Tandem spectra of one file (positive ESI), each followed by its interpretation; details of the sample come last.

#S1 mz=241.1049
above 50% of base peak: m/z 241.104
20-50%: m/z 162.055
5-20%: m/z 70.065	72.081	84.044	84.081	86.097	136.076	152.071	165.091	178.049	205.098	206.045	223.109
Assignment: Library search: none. No formula scored well. By mass alone: 86.097 C5H12N+, 84.081 C5H10N+, 84.044 C4H6NO+, 72.081 C4H10N+, 70.065 C4H8N+. tR 61 s.

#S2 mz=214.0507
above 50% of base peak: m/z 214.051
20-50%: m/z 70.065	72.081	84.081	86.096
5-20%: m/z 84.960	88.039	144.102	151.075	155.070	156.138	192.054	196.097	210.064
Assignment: Ion formula probably C7H13NNaO3S+. This spectrum alone may not be enough to confirm it. tR 63 s.
Peak formulas, by exact mass: 70.065 C4H8N+; 72.081 C4H10N+; 84.081 C5H10N+; 86.096 C5H12N+; 88.039 C3H6NO2+; 214.051 C7H13NNaO3S+ precursor
Candidates for C7H13NO3S [M+Na]+, with the chance of each: N-acetyl-dl-methionine, CSCCC(NC(C)=O)C(=O)O, p=41%; not listed, p=59%

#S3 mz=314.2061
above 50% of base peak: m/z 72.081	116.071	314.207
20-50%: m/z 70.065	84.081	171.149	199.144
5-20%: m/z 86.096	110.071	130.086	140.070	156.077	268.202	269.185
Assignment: Tentatively Val-Val-Pro, CC(C)C(N)C(=O)NC(C(=O)N1CCCC1C(=O)O)C(C)C or a related isomer (C15H27N3O4, [M+H]+). Likely class: Carboxylic acids and derivatives. tR 62 s.
Peak formulas, by exact mass: 70.065 C4H8N+; 72.081 C4H10N+; 84.081 C5H10N+; 86.096 C5H12N+; 110.071 C5H8N3+; 116.071 C5H10NO2+; 130.086 C6H12NO2+; 140.070 C7H10NO2+; 156.077 C6H10N3O2+; 171.149 C9H19N2O+; 199.144 C10H19N2O2+; 268.202 C14H26N3O2+ loss of CH2O2; 269.185 C14H25N2O3+ loss of CH3NO; 314.207 C15H28N3O4+ precursor
Candidates for C15H27N3O4 [M+H]+, with the chance of each: Val-Val-Pro, CC(C)C(N)C(=O)NC(C(=O)N1CCCC1C(=O)O)C(C)C, p=57%; not listed, p=43%

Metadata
Source: Mus musculus
Acquired on: Q Exactive
Study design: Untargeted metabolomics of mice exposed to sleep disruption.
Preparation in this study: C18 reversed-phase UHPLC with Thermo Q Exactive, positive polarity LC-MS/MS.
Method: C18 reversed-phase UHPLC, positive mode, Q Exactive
Strain: C57BL/6N
Treatment: sleep disruption (group not specified)
Project: ONR MouseStudy
